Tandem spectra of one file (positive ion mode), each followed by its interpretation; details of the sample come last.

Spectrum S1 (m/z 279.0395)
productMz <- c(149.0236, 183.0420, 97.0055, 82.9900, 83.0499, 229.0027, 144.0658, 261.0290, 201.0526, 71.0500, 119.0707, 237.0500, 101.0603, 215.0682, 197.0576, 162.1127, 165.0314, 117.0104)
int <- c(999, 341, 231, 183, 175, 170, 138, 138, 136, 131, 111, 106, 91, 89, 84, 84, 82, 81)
assignment <- c(NA, NA, NA, NA, "C5H7O+", "C7H11KO4P+ (CH6O2 lost)", NA, "C8H15KO5P+ (H2O lost)", NA, "C4H7O+", "C5H11O3+", NA, "C5H9O2+", NA, NA, NA, NA, NA)
Best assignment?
Best ion formula, uncertain: C8H17KO6P+. Another ion of the same compound would help confirm this. Retention time: 0.7 min.

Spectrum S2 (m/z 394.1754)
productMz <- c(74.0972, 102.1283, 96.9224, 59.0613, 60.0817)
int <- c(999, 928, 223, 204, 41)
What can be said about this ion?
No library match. Ranked ion formulas (unconfirmed): C22H24N3O4+, score 0.19. Small ions: 102.1283 C6H16N+, 74.0972 C4H12N+, 59.0613 C2H7N2+. Retention time: 0.7 min.

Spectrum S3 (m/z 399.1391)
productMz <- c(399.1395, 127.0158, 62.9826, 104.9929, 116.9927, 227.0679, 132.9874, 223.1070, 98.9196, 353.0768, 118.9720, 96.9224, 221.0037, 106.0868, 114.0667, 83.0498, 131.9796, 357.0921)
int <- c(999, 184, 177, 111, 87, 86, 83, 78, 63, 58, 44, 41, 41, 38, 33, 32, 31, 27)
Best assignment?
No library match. No confident formula. Neutral losses: C3H6 to 357.0921, C6H8O6 to 223.1070. Small ions: 106.0868 C4H12NO2+, 83.0498 C5H7O+. Retention time: 0.7 min.

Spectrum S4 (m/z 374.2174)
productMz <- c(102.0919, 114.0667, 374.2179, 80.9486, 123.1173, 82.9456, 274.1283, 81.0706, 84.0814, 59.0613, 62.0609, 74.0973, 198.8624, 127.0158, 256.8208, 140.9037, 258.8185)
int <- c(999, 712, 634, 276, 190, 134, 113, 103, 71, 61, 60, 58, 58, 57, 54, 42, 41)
assignment <- c("C5H12NO+", NA, "C18H32NO7+ precursor", NA, "C9H15+", NA, "C12H20NO6+", "C6H9+", "C5H10N+", NA, "C2H8NO+", "C4H12N+", NA, NA, NA, NA, NA)
Annotation?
Likely formula C18H31NO7 ([M+H]+, ion C18H32NO7+). Retention time: 0.7 min.

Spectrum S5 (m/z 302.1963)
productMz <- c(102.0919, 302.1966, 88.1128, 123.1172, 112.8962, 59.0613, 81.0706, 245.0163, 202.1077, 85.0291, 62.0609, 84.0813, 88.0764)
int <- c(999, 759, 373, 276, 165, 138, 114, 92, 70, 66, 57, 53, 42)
assignment <- c("C5H12NO+", "C15H28NO5+ precursor", "C5H14N+", "C9H15+", NA, NA, "C6H9+", NA, "C9H16NO4+", "C4H5O2+", "C2H8NO+", "C5H10N+", "C4H10NO+")
What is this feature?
[M+H]+ of C15H27NO5; best candidate, uncertain: CC1(C)CC(OC(=O)CCC(=O)O)CC(C)(C)N1CCO. Retention time: 0.7 min.
Possible structures for C15H27NO5 [M+H]+ (probability): CC1(C)CC(OC(=O)CCC(=O)O)CC(C)(C)N1CCO, p=0.67; something else, p=0.33

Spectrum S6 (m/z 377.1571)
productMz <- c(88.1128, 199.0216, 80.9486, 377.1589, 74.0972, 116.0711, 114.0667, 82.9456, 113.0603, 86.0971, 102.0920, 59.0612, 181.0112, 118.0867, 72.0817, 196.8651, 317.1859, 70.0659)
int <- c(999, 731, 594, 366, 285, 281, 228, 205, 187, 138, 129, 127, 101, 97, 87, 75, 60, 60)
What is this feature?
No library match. No confident formula. Small ions: 118.0867 C5H12NO2+, 116.0711 C5H10NO2+, 88.1128 C5H14N+, 86.0971 C5H12N+, 74.0972 C4H12N+, 72.0817 C4H10N+, 70.0659 C4H8N+, 59.0612 C2H7N2+. Retention time: 0.7 min.

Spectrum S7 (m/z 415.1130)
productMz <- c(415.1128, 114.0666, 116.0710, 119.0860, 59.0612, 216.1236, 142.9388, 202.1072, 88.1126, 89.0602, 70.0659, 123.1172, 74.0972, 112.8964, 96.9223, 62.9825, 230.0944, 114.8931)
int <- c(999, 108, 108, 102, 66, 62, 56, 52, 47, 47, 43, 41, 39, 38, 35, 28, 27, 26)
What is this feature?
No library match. No confident formula. Small ions: 123.1172 C9H15+, 119.0860 C9H11+, 116.0710 C5H10NO2+, 114.0666 C4H8N3O+, 89.0602 C4H9O2+, 88.1126 C5H14N+, 74.0972 C4H12N+, 70.0659 C4H8N+, 59.0612 C2H7N2+. Commonly read as 89.0602 (polyethylene glycol unit), 70.0659 (proline immonium), though other structures fit. Retention time: 0.7 min.

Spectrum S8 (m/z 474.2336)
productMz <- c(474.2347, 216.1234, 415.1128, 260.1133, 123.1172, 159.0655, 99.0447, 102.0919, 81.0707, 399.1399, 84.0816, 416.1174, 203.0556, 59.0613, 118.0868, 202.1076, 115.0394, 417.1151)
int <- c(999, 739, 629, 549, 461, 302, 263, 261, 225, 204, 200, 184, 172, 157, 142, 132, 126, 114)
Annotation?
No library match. No confident formula. Small ions: 123.1172 C9H15+, 118.0868 C5H12NO2+, 115.0394 C5H7O3+, 99.0447 C5H7O2+, 84.0816 C5H10N+, 81.0707 C6H9+, 59.0613 C2H7N2+. Commonly read as 84.0816 (lysine or pipecolate immonium), though other structures fit. Retention time: 0.7 min.

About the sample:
Species: Homo sapiens
Material: plasma
Extract: chloroform/methanol (2:1)
Data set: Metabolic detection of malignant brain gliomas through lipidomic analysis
Tags: Malignant brain gliomas, Lipidomics
